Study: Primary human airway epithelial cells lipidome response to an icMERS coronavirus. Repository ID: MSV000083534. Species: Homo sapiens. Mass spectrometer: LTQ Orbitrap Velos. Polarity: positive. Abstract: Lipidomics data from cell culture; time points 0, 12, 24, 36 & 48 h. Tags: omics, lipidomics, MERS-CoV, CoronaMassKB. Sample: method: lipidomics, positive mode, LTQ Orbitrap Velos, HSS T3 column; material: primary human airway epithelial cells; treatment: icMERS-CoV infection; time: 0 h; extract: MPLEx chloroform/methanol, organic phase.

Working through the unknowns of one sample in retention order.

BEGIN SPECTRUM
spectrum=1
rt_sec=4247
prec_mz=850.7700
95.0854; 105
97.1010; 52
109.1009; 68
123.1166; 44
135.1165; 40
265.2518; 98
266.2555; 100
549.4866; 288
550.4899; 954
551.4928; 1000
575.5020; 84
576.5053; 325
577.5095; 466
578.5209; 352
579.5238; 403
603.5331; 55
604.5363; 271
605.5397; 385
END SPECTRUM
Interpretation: Low-mass fragments fit 109.1009 C8H13+, 97.1010 C7H13+, 95.0854 C7H11+.

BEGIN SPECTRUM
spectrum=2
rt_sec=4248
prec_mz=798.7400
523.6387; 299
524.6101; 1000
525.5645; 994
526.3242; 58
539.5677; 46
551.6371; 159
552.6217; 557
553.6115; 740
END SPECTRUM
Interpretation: Ion formula probably C49H98NO6+. What was isolated is the M+2 isotope of that ion.

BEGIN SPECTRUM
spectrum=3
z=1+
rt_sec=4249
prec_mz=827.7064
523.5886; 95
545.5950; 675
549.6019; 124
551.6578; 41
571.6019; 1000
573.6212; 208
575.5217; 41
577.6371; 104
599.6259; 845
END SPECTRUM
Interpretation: Ion formula C51H96NaO6+; adduct and structure open. This scan alone may not settle the call.

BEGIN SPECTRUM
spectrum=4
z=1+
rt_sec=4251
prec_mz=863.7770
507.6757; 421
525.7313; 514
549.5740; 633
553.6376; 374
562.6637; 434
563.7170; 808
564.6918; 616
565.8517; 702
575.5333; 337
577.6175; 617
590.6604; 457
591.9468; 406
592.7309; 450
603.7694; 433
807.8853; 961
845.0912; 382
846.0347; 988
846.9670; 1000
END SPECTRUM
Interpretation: Ion formula probably C53H103N2O6+. Another ion of the same compound would help confirm this.

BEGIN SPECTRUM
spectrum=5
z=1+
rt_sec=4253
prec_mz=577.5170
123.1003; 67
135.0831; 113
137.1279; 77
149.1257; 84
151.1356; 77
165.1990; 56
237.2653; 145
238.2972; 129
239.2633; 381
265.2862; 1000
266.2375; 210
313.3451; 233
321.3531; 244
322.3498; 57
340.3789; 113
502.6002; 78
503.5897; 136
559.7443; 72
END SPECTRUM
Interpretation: Ion formula probably C37H69O4+.

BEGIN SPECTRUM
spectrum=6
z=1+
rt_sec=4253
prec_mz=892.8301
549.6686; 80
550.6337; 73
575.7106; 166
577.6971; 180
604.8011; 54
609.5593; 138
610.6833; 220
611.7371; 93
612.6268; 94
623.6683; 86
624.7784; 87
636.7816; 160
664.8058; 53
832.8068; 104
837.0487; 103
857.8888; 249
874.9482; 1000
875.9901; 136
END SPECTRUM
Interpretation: Ion formula probably C56H110NO6+.

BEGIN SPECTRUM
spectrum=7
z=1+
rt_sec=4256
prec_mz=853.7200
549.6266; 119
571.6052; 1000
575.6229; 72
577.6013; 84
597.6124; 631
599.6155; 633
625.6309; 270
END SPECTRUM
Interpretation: Ion formula C53H98NaO6+; adduct and structure open. This scan alone may not settle the call.

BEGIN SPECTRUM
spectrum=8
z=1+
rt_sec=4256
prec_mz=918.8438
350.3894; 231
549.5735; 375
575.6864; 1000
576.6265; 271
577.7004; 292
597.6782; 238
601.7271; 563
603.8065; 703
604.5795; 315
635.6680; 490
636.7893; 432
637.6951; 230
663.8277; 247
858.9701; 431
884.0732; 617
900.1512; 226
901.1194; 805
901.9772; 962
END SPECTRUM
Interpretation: Ion formula probably C58H112NO6+.

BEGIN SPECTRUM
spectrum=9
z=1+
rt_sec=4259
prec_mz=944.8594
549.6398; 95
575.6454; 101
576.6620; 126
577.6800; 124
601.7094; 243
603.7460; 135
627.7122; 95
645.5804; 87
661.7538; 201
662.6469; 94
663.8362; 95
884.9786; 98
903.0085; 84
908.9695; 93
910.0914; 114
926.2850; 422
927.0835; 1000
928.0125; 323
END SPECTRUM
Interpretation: Ion formula probably C60H114NO6+.

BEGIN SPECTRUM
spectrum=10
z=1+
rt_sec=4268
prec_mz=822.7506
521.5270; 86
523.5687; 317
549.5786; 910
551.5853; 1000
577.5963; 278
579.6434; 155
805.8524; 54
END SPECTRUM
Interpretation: Ion formula C51H100NO6+; adduct and structure open. This scan alone may not settle the call.

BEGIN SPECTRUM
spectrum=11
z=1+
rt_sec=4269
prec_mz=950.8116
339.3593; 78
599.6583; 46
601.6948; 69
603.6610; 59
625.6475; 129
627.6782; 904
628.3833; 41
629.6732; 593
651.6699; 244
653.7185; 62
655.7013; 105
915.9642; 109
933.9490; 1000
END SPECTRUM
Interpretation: Ion formula probably C61H108NO6+.

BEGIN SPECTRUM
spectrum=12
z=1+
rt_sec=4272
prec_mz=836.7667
523.5980; 81
535.6312; 49
537.5941; 780 [C37H77O+]
549.6208; 146
551.6494; 299
563.6354; 1000
565.6355; 144
577.6180; 612
591.6329; 132
819.8783; 133
END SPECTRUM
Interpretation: Ion formula C52H102NO6+; adduct and structure open. Likely class: Glycerolipids. This scan alone may not settle the call. Estimated probability 0.98.

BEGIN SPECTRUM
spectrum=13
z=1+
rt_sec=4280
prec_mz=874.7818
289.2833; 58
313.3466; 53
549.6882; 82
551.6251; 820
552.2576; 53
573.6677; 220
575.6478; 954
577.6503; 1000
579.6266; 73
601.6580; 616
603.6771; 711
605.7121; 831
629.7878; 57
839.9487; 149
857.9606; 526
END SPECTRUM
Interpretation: Ion formula C55H104NO6+; adduct and structure open.

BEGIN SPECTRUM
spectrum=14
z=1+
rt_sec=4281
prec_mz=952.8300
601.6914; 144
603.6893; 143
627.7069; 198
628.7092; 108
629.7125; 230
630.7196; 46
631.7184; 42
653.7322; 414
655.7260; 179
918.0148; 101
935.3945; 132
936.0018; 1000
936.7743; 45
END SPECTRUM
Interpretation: Ion formula probably C61H110NO6+.

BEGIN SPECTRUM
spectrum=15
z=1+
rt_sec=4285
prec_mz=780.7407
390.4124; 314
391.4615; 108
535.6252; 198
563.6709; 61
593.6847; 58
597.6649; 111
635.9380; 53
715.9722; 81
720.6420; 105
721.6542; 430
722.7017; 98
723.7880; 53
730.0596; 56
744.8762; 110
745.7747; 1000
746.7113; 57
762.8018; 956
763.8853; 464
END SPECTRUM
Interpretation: Ion formula probably C49H98NO5+.

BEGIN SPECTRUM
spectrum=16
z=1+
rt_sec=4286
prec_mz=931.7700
597.6199; 69
603.7665; 55
623.6661; 67
625.6810; 651
626.6766; 58
627.6616; 52
649.6657; 1000 [C47H85+]
650.6447; 110
651.6565; 87
675.6814; 58 [C49H87+]
677.7131; 55 [C46H93O2+]
913.9869; 52
END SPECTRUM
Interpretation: C59H104NaO6+; most likely C59H104O6 as [M+Na]+. No structure assigned. Likely class: Glycerolipids. This scan alone may not settle the call. Estimated probability 0.87.

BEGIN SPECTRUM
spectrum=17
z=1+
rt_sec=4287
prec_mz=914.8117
589.6619; 318 [C42H85+]
591.6708; 53
601.6646; 190 [C43H85+]
603.6910; 345
615.6674; 1000
617.6458; 247
629.6774; 304
643.6884; 60
879.9387; 119
897.2528; 60
897.9807; 801
END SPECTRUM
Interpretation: Ion formula probably C58H108NO6+. Estimated probability 0.59.

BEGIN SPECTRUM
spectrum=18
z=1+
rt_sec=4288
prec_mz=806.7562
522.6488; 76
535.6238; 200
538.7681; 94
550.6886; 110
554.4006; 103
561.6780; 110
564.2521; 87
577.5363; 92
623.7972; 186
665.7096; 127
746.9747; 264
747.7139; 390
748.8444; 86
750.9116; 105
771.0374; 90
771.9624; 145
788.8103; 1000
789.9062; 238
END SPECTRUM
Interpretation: Ion formula probably C51H100NO5+. This scan alone may not settle the call.

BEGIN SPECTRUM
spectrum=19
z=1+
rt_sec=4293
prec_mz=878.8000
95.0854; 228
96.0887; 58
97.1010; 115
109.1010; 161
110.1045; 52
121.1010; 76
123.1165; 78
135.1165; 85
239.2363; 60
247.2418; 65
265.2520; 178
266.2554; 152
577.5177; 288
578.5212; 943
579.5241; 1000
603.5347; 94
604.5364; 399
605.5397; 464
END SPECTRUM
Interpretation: Low-mass fragments fit 135.1165 C10H15+, 123.1165 C9H15+, 121.1010 C9H13+, 109.1010 C8H13+, 97.1010 C7H13+, 95.0854 C7H11+.

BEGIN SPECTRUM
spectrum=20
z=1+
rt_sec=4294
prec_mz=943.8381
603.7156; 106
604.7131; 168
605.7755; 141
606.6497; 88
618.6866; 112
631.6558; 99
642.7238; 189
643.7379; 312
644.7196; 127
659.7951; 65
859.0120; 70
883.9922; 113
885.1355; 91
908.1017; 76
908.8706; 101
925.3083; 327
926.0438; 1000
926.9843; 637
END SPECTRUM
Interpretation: Ion formula probably C59H111N2O6+. Another ion of the same compound would help confirm this.

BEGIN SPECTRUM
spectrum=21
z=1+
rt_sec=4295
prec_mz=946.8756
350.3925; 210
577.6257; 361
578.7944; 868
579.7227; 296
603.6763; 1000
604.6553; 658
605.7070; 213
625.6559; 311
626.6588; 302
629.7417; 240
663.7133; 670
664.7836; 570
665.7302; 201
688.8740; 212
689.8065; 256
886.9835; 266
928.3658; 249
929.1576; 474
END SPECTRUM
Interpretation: Ion formula probably C60H116NO6+.

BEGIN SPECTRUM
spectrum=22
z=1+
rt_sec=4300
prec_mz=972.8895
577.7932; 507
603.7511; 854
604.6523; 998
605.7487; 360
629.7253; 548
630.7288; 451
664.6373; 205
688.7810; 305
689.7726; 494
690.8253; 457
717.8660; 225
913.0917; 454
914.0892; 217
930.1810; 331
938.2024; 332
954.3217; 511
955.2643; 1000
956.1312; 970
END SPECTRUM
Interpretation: Ion formula probably C62H118NO6+.

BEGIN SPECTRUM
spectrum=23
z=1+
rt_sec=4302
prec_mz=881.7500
577.6498; 107
580.6501; 51
597.6183; 95 [C39H81O3+]
599.6093; 1000
603.6728; 60
625.6417; 491
627.6503; 83
END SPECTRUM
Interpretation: Ion formula probably C55H102NaO6+. Another ion of the same compound would help confirm this. Estimated probability 0.68.

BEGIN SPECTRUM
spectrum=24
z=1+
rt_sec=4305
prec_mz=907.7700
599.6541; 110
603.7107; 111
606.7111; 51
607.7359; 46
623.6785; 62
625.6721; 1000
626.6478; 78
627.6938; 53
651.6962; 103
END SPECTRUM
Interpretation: Ion formula C57H104NaO6+; adduct and structure open. This scan alone may not settle the call.

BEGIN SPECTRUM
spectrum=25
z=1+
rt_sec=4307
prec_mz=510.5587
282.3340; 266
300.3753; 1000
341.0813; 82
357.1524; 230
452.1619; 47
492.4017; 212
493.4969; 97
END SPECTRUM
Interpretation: Ion formula C34H72NO+; adduct and structure open. This scan alone may not settle the call.
